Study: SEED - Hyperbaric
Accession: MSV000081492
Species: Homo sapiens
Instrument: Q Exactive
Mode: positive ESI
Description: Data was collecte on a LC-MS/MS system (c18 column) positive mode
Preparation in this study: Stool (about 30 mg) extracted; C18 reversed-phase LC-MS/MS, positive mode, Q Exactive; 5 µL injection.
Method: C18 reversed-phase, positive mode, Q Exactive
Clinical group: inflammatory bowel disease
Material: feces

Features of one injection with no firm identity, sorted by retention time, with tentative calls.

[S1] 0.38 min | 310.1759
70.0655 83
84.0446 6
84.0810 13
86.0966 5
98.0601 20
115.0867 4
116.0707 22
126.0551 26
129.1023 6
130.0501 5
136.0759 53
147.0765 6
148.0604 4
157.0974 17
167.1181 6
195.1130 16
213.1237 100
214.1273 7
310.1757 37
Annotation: Likely Pro-Pro-Pro, O=C(O)C1CCCN1C(=O)C1CCCN1C(=O)C1CCCN1 or a close isomer (C15H23N3O4, [M+H]+). Class: Polypeptides.
Ranked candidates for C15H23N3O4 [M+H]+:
  0.70 Pro-Pro-Pro, O=C(O)C1CCCN1C(=O)C1CCCN1C(=O)C1CCCN1
  0.30 none of these
Assigned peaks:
  70.0655 C4H8N+
  84.0446 C4H6NO+
  84.0810 C5H10N+
  86.0966 C5H12N+
  98.0601 C5H8NO+
  116.0707 C5H10NO2+
  126.0551 C6H8NO2+
  129.1023 C6H13N2O+
  130.0501 C5H8NO3+
  136.0759 C8H10NO+
  147.0765 C5H11N2O3+
  148.0604 C5H10NO4+
  157.0974 C7H13N2O2+
  167.1181 C9H15N2O+
  195.1130 C10H15N2O2+
  213.1237 C10H17N2O3+ (loss of C5H7NO)
  310.1757 C15H24N3O4+ precursor

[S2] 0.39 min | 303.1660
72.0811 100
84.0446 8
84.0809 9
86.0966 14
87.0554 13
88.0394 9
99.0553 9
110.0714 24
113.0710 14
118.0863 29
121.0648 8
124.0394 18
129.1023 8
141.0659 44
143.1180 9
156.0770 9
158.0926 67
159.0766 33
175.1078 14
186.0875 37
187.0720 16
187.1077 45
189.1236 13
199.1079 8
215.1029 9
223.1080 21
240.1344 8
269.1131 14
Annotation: Tentatively Asn-Ala-Val, CC(NC(=O)C(N)CC(N)=O)C(=O)NC(C(=O)O)C(C)C or a related isomer (C12H22N4O5, [M+H]+).
Ranked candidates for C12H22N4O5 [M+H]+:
  0.61 Asn-Ala-Val, CC(NC(=O)C(N)CC(N)=O)C(=O)NC(C(=O)O)C(C)C
  0.39 none of these
Assigned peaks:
  72.0811 C4H10N+
  84.0446 C4H6NO+
  84.0809 C5H10N+
  86.0966 C5H12N+
  87.0554 C3H7N2O+
  88.0394 C3H6NO2+
  99.0553 C4H7N2O+
  110.0714 C5H8N3+
  113.0710 C5H9N2O+
  118.0863 C5H12NO2+
  121.0648 C8H9O+
  124.0394 C6H6NO2+
  129.1023 C6H13N2O+
  141.0659 C6H9N2O2+
  143.1180 C7H15N2O+
  156.0770 C6H10N3O2+
  158.0926 C6H12N3O2+
  159.0766 C6H11N2O3+
  175.1078 C7H15N2O3+
  186.0875 C7H12N3O3+
  187.0720 C7H11N2O4+
  187.1077 C8H15N2O3+
  189.1236 C8H17N2O3+
  199.1079 C9H15N2O3+
  215.1029 C9H15N2O4+ (loss of C3H8N2O)
  223.1080 C11H15N2O3+ (loss of CH8N2O2)
  240.1344 C11H18N3O3+ (loss of CH5NO2)

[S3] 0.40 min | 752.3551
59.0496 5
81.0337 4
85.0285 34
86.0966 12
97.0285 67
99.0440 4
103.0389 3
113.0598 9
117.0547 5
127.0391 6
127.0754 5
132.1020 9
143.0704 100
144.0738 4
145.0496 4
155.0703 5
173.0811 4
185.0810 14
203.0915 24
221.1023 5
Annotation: Ranked ion formulas (unconfirmed): C30H58NO20+ (score 0.54, explains 97%). Under C30H58NO20+: fragment formulas: 221.1023 C9H17O6+, 203.0915 C9H15O5+, 185.0810 C9H13O4+, 155.0703 C8H11O3+, 145.0496 C6H9O4+, 143.0704 C7H11O3+, 127.0754 C7H11O2+, 127.0391 C6H7O3+, 117.0547 C5H9O3+, 113.0598 C6H9O2+, 97.0285 C5H5O2+, 85.0285 C4H5O2+, 59.0496 C3H7O+.

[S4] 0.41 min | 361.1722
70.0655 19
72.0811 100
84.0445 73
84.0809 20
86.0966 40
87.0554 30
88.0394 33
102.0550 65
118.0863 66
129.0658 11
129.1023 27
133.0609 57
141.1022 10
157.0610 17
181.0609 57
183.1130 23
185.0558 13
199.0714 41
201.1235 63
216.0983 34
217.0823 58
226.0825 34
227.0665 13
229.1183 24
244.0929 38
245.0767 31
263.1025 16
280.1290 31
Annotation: Tentatively Glu-Asn-Val, CC(C)C(NC(=O)C(CC(N)=O)NC(=O)C(N)CCC(=O)O)C(=O)O or a related isomer (C14H24N4O7, [M+H]+).
Ranked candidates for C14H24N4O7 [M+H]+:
  0.51 Glu-Asn-Val, CC(C)C(NC(=O)C(CC(N)=O)NC(=O)C(N)CCC(=O)O)C(=O)O
  0.49 none of these
Assigned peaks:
  70.0655 C4H8N+
  72.0811 C4H10N+
  84.0445 C4H6NO+
  84.0809 C5H10N+
  86.0966 C5H12N+
  87.0554 C3H7N2O+
  88.0394 C3H6NO2+
  102.0550 C4H8NO2+
  118.0863 C5H12NO2+
  129.0658 C5H9N2O2+
  129.1023 C6H13N2O+
  133.0609 C4H9N2O3+
  141.1022 C7H13N2O+
  157.0610 C6H9N2O3+
  181.0609 C8H9N2O3+
  183.1130 C9H15N2O2+
  185.0558 C7H9N2O4+
  199.0714 C8H11N2O4+
  201.1235 C9H17N2O3+
  216.0983 C8H14N3O4+
  217.0823 C8H13N2O5+
  226.0825 C9H12N3O4+
  227.0665 C9H11N2O5+
  229.1183 C10H17N2O4+
  244.0929 C9H14N3O5+
  245.0767 C9H13N2O6+
  263.1025 C13H15N2O4+ (loss of CH10N2O3)
  280.1290 C13H18N3O4+ (loss of CH7NO3)

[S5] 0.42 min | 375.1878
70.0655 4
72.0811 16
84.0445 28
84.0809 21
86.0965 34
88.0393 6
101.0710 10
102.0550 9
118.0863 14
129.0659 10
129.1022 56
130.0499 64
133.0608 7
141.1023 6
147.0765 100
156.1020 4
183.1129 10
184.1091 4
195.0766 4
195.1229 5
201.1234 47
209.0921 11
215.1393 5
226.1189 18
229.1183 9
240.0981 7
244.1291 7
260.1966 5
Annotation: Tentatively Leu-Asp-Gln, CC(C)CC(N)C(=O)NC(CC(=O)O)C(=O)NC(CCC(N)=O)C(=O)O or a related isomer (C15H26N4O7, [M+H]+).
Assigned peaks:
  70.0655 C4H8N+
  72.0811 C4H10N+
  84.0445 C4H6NO+
  84.0809 C5H10N+
  86.0965 C5H12N+
  88.0393 C3H6NO2+
  101.0710 C4H9N2O+
  102.0550 C4H8NO2+
  118.0863 C5H12NO2+
  129.0659 C5H9N2O2+
  129.1022 C6H13N2O+
  130.0499 C5H8NO3+
  133.0608 C4H9N2O3+
  141.1023 C7H13N2O+
  147.0765 C5H11N2O3+
  156.1020 C8H14NO2+
  183.1129 C9H15N2O2+
  195.1229 C8H19O5+
  201.1234 C9H17N2O3+
  209.0921 C10H13N2O3+
  215.1393 C10H19N2O3+
  226.1189 C10H16N3O3+
  229.1183 C10H17N2O4+
  240.0981 C10H14N3O4+
  244.1291 C10H18N3O4+
  260.1966 C12H26N3O3+

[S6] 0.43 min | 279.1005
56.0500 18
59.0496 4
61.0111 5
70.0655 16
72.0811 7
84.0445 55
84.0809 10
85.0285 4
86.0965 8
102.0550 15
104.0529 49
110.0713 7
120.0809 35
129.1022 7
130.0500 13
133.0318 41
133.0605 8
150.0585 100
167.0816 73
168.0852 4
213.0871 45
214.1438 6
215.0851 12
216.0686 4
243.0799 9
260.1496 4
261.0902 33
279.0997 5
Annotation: Tentatively Glu-Met, CSCCC(NC(=O)C(N)CCC(=O)O)C(=O)O or a related isomer (C10H18N2O5S, [M+H]+). Class: Carboxylic acids and derivatives.
Ranked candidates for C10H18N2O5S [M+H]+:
  0.52 Glu-Met, CSCCC(NC(=O)C(N)CCC(=O)O)C(=O)O
  0.05 gamma-Glutamylmethionine, CSCCC(NC(=O)CCC(N)C(=O)O)C(=O)O
  0.43 none of these
Assigned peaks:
  56.0500 C3H6N+
  59.0496 C3H7O+
  61.0111 C2H5S+
  70.0655 C4H8N+
  72.0811 C4H10N+
  84.0445 C4H6NO+
  84.0809 C5H10N+
  85.0285 C4H5O2+
  86.0965 C5H12N+
  102.0550 C4H8NO2+
  104.0529 C4H10NS+
  120.0809 C8H10N+
  129.1022 C6H13N2O+
  130.0500 C5H8NO3+
  133.0318 C5H9O2S+
  133.0605 C4H9N2O3+
  150.0585 C5H12NO2S+
  167.0816 C8H11N2O2+
  213.0871 C9H13N2O4+ (loss of CH6OS)
  215.0851 C9H15N2O2S+ (loss of CH2O2 + H2O)
  243.0799 C10H15N2O3S+ (loss of 2 H2O)
  261.0902 C10H17N2O4S+ (loss of H2O)
  279.0997 C10H19N2O5S+ precursor

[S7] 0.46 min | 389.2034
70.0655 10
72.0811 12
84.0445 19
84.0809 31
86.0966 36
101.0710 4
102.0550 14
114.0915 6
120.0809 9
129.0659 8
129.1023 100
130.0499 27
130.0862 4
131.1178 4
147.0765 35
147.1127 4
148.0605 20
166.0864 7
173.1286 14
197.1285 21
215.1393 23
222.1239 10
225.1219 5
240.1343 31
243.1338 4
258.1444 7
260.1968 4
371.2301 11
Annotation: Tentatively Gln-Leu-Glu, CC(C)CC(NC(=O)C(N)CCC(N)=O)C(=O)NC(CCC(=O)O)C(=O)O or a related isomer (C16H28N4O7, [M+H]+). Class: Polypeptides.
Assigned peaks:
  70.0655 C4H8N+
  72.0811 C4H10N+
  84.0445 C4H6NO+
  84.0809 C5H10N+
  86.0966 C5H12N+
  101.0710 C4H9N2O+
  102.0550 C4H8NO2+
  114.0915 C6H12NO+
  120.0809 C8H10N+
  129.0659 C5H9N2O2+
  129.1023 C6H13N2O+
  130.0499 C5H8NO3+
  131.1178 C6H15N2O+
  147.0765 C5H11N2O3+
  147.1127 C6H15N2O2+
  148.0605 C5H10NO4+
  166.0864 C9H12NO2+
  173.1286 C8H17N2O2+
  197.1285 C10H17N2O2+
  215.1393 C10H19N2O3+
  222.1239 C11H16N3O2+
  240.1343 C11H18N3O3+
  243.1338 C11H19N2O4+
  258.1444 C11H20N3O4+

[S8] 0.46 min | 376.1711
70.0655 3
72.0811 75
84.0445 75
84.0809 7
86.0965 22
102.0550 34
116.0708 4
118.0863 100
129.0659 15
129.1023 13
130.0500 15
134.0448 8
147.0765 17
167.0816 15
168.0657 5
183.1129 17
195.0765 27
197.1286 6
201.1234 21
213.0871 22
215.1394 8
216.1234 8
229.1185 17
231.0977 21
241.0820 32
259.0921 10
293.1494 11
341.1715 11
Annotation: Tentatively Glu-Glu-Val, CC(C)C(NC(=O)C(CCC(=O)O)NC(=O)C(N)CCC(=O)O)C(=O)O or a related isomer (C15H25N3O8, [M+H]+). Class: Polypeptides.
Ranked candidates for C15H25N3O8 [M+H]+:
  0.57 Glu-Glu-Val, CC(C)C(NC(=O)C(CCC(=O)O)NC(=O)C(N)CCC(=O)O)C(=O)O
  0.43 none of these
Assigned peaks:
  72.0811 C4H10N+
  84.0445 C4H6NO+
  84.0809 C5H10N+
  86.0965 C5H12N+
  102.0550 C4H8NO2+
  118.0863 C5H12NO2+
  129.0659 C5H9N2O2+
  129.1023 C6H13N2O+
  130.0500 C5H8NO3+
  134.0448 C4H8NO4+
  147.0765 C5H11N2O3+
  167.0816 C8H11N2O2+
  168.0657 C8H10NO3+
  183.1129 C9H15N2O2+
  195.0765 C9H11N2O3+
  197.1286 C10H17N2O2+
  201.1234 C9H17N2O3+
  213.0871 C9H13N2O4+
  215.1394 C10H19N2O3+
  216.1234 C10H18NO4+
  229.1185 C10H17N2O4+
  231.0977 C9H15N2O5+
  241.0820 C10H13N2O5+
  259.0921 C10H15N2O6+
